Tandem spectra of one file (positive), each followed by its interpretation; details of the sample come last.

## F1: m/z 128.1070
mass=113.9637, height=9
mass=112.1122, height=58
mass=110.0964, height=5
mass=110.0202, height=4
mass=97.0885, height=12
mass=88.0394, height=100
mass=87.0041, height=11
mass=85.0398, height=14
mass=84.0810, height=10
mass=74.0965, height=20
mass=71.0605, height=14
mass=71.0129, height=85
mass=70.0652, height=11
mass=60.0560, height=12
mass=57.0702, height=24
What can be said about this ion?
The ion is C7H14NO+. Much of the strong signal is not assigned to this ion. RT = 439 s CE 53.

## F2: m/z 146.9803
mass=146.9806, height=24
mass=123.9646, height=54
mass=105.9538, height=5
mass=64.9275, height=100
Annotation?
Reads as inorganic or metal-containing ion. Confidence 0.80. RT = 441 s CE 53.

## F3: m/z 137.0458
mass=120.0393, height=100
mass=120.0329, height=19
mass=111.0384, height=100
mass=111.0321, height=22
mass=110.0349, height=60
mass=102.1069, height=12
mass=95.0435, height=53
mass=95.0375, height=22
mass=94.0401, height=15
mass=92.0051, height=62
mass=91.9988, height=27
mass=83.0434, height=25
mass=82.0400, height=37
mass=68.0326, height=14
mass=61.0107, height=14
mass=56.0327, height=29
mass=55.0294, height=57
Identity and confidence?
Likely formula C5H4N4O ([M+H]+, ion C5H5N4O+). Much of the strong signal is not assigned to this ion. RT = 441 s CE 53.

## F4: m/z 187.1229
mass=187.1234, height=10 C12H15N2+ precursor
mass=170.0966, height=100 C12H12N+ loss of NH3
mass=168.0811, height=8
mass=158.0965, height=76 C11H12N+ loss of CH3N
mass=155.0732, height=15 C11H9N+•
mass=154.0654, height=13
mass=144.0808, height=10 C10H10N+ loss of C2H5N
mass=143.0845, height=6
mass=143.0733, height=50 C10H9N+•
mass=130.0650, height=8 C9H8N+ loss of C3H7N
mass=128.0621, height=7
mass=117.0568, height=6
mass=116.0623, height=5
mass=115.0546, height=5 C9H7+ loss of C3H8N2
What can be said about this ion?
Tentatively Tetrahydroharman, CC1NCCc2c1[nH]c1ccccc21 (C12H14N2, [M+H]+). Confidence 0.61. RT = 442 s CE 53.
Structure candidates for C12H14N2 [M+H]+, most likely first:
  Tetrahydroharman, CC1NCCc2c1[nH]c1ccccc21 (0.61)
  1-methyl-2,3,4,5-tetrahydro-1H-pyrido[4,3-b]indole, CC1NCCc2[nH]c3ccccc3c21 (0.06)
  something else (0.33)

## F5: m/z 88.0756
mass=88.0758, height=58 C4H10NO+ precursor
mass=71.0493, height=100 C4H7O+ loss of NH3
mass=71.0129, height=65
mass=70.0653, height=28 C4H8N+ loss of H2O
mass=53.0025, height=5
What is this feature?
Likely formula C4H9NO ([M+H]+, ion C4H10NO+). Confidence 0.77. RT = 442 s CE 53.
Structure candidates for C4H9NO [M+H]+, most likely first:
  Butyramide, CCCC(N)=O (0.33)
  1-amino-2-methylprop-2-en-1-ol, C=C(C)C(N)O (0.10)
  1-aminobut-2-en-2-ol, CC=C(O)CN (0.08)
  something else (0.49)

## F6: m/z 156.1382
mass=156.1384, height=12 C9H18NO+ precursor
mass=92.0062, height=5
mass=92.0004, height=5
mass=83.0494, height=5 C5H7O+ loss of C4H11N
mass=58.0655, height=100 C3H8N+ loss of C6H10O
Best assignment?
Likely formula C9H17NO ([M+H]+, ion C9H18NO+). Confidence 0.75. RT = 442 s CE 53.
Structure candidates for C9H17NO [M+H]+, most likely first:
  Triacetonamine, CC1(C)CC(=O)CC(C)(C)N1 (0.16)
  something else (0.84)

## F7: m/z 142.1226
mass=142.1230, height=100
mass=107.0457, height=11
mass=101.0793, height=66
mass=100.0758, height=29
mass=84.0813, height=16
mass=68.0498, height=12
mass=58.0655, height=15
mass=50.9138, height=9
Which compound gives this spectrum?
The ion is C8H16NO+. RT = 444 s CE 53.

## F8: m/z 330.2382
mass=330.2374, height=11 C16H32N3O4+ precursor
mass=213.1600, height=69 C11H21N2O2+
mass=185.1653, height=27 C10H21N2O+
mass=92.0040, height=16
mass=91.9979, height=5 CH2NO4+
mass=86.0966, height=93 C5H12N+
mass=72.0809, height=100 C4H10N+
mass=69.0700, height=5 C5H9+
mass=57.0576, height=6
mass=55.0546, height=27 C4H7+
Which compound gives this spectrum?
Tentatively Val-Val-Ile, CCC(C)C(NC(=O)C(NC(=O)C(N)C(C)C)C(C)C)C(=O)O or a related isomer (C16H31N3O4, [M+H]+). Confidence 0.52. RT = 444 s CE 53.
Structure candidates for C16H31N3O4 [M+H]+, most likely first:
  Val-Val-Ile, CCC(C)C(NC(=O)C(NC(=O)C(N)C(C)C)C(C)C)C(=O)O (0.21)
  Val-Ile-Val, CCC(C)C(NC(=O)C(N)C(C)C)C(=O)NC(C(=O)O)C(C)C (0.13)
  something else (0.66)

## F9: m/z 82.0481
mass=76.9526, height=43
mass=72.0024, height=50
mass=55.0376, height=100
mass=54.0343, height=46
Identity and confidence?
The ion is C4H5N2+. The selected precursor is its M+1 isotope peak. RT = 445 s CE 53.

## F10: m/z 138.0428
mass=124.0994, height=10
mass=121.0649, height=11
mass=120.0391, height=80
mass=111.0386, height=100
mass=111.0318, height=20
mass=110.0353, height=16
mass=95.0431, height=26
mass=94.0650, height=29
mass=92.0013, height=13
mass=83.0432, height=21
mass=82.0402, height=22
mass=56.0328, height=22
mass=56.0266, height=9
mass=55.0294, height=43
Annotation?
Formula: undetermined. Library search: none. The spectrum may be mixed. RT = 445 s CE 53.

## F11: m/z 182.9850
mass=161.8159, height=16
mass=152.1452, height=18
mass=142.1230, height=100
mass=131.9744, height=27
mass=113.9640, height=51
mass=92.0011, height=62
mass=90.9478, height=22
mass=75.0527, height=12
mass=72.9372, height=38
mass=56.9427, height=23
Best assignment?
Reads as inorganic or metal-containing ion. Confidence 0.80. RT = 445 s CE 53.

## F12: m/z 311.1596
mass=311.1603, height=100 C15H23N2O5+ precursor
mass=269.1506, height=3 C13H21N2O4+ loss of C2H2O
mass=224.1284, height=5 C12H18NO3+ loss of C3H5NO2
mass=154.0873, height=3 C8H12NO2+
mass=140.0708, height=34 C7H10NO2+
mass=138.0495, height=10
mass=137.0459, height=23
mass=130.0863, height=9 C6H12NO2+
mass=128.1068, height=3 C7H14NO+
mass=125.0473, height=32 C6H7NO2+•
mass=102.0911, height=3 C5H12NO+
mass=97.0525, height=4
mass=96.0445, height=11 C5H6NO+
mass=92.0031, height=5
mass=86.0965, height=6 C5H12N+
mass=85.0650, height=4 C5H9O+
mass=84.0809, height=67 C5H10N+
mass=74.0234, height=3 C2H4NO2+
mass=69.0700, height=4 C5H9+
mass=67.0545, height=15 C5H7+
mass=60.0447, height=4 C2H6NO+
mass=56.0499, height=6 C3H6N+
What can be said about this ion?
Likely formula C15H22N2O5 ([M+H]+, ion C15H23N2O5+). This scan alone may not settle the call. Confidence 0.85. RT = 445 s CE 53.

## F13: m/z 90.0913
mass=90.0914, height=62 C4H12NO+ precursor
mass=72.0809, height=100 C4H10N+ loss of H2O
mass=70.0653, height=11
What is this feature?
[M+H]+ of C4H11NO, probably Dimethylethanolamine, CN(C)CCO. Confidence 0.77. RT = 448 s CE 53.
Structure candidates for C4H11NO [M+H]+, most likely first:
  Dimethylethanolamine, CN(C)CCO (0.77)
  something else (0.23)

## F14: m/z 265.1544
mass=265.1548, height=12 C14H21N2O3+ precursor
mass=120.0810, height=100 C8H10N+
mass=103.0544, height=42 C8H7+
mass=95.0494, height=9 C6H7O+
mass=93.0704, height=5 C7H9+
mass=91.0543, height=7 C7H7+
mass=72.0809, height=7 C4H10N+
Annotation?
[M+H]+ of C14H20N2O3; probably Phenylalanylvaline, CC(C)C(NC(=O)C(N)Cc1ccccc1)C(=O)O or a near isomer. Class: Carboxylic acids and derivatives. Confidence 0.77. RT = 448 s CE 53.
Structure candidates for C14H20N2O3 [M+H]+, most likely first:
  Phenylalanylvaline, CC(C)C(NC(=O)C(N)Cc1ccccc1)C(=O)O (0.77)
  something else (0.23)

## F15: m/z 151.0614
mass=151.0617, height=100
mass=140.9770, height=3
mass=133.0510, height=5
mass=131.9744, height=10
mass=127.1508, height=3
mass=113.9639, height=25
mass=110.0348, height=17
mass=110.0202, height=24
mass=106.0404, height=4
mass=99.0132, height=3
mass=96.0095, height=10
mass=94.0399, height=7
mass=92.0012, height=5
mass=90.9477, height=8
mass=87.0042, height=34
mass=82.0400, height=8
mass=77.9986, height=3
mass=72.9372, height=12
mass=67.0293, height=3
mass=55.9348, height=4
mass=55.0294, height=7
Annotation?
The ion is C6H7N4O+. This scan alone may not settle the call. RT = 448 s CE 53.

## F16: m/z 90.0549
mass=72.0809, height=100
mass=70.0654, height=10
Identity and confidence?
The ion is C3H8NO2+. Much of the strong signal is not assigned to this ion. The spectrum may be mixed. RT = 448 s CE 53.

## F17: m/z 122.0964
mass=122.0965, height=100 C8H12N+ precursor
mass=107.0729, height=6 C7H9N+•
mass=106.0654, height=4 C7H8N+ loss of CH4
mass=105.0699, height=10 C8H9+ loss of NH3
mass=102.1422, height=3
mass=92.0028, height=4
mass=79.0544, height=12 C6H7+ loss of C2H5N
mass=78.1096, height=3
mass=76.0214, height=4
mass=75.0757, height=8
mass=58.9952, height=6
Best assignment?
Likely formula C8H11N ([M+H]+, ion C8H12N+). Class: Benzene and substituted derivatives. Confidence 0.82. RT = 452 s CE 53.
Structure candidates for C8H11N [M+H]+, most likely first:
  2,6-Xylidine, Cc1cccc(C)c1N (0.22)
  3,5-Xylidine, Cc1cc(C)cc(N)c1 (0.09)
  2,5-Xylidine, Cc1ccc(C)c(N)c1 (0.08)
  2,3-Xylidine, Cc1cccc(N)c1C (0.07)
  3,4-Dimethylaniline, Cc1ccc(N)cc1C (0.07)
  something else (0.47)

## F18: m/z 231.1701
mass=231.1703, height=13 C11H23N2O3+ precursor
mass=86.0965, height=100 C5H12N+
mass=72.0808, height=9 C4H10N+
Annotation?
Tentatively H-Ile-Val-OH, CCC(C)C(N)C(=O)NC(C(=O)O)C(C)C or a related isomer (C11H22N2O3, [M+H]+). Class: Carboxylic acids and derivatives. Confidence 0.52. RT = 454 s CE 53.
Structure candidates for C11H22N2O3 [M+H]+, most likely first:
  H-Ile-Val-OH, CCC(C)C(N)C(=O)NC(C(=O)O)C(C)C (0.52)
  Leucylvaline, CC(C)CC(N)C(=O)NC(C(=O)O)C(C)C (0.06)
  something else (0.42)

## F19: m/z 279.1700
mass=279.1702, height=17 C15H23N2O3+ precursor
mass=166.0865, height=5 C9H12NO2+
mass=148.0759, height=5 C9H10NO+
mass=120.0809, height=16 C8H10N+
mass=92.0028, height=4
mass=86.0965, height=100 C5H12N+
mass=69.0701, height=10 C5H9+
Which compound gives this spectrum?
Tentatively H-Leu-Phe-OH, CC(C)CC(N)C(=O)NC(Cc1ccccc1)C(=O)O or a related isomer (C15H22N2O3, [M+H]+). Confidence 0.51. RT = 454 s CE 53.
Structure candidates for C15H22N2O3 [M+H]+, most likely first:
  H-Leu-Phe-OH, CC(C)CC(N)C(=O)NC(Cc1ccccc1)C(=O)O (0.51)
  H-Ile-Phe, CCC(C)C(N)C(=O)NC(Cc1ccccc1)C(=O)O (0.06)
  something else (0.43)

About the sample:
Mass spectrometer: Thermo Q Exactive Orbitrap
Study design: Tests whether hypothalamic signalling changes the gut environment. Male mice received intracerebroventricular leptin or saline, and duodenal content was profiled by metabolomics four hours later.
Sample: run type: pooled QC; material: Duodenum; sample source: Quality Control; chromatography: HILIC; Merck SeQuant ZIC-HILIC (150 x 2.1 mm, 5 µm); treatment group: Quality Control
Title: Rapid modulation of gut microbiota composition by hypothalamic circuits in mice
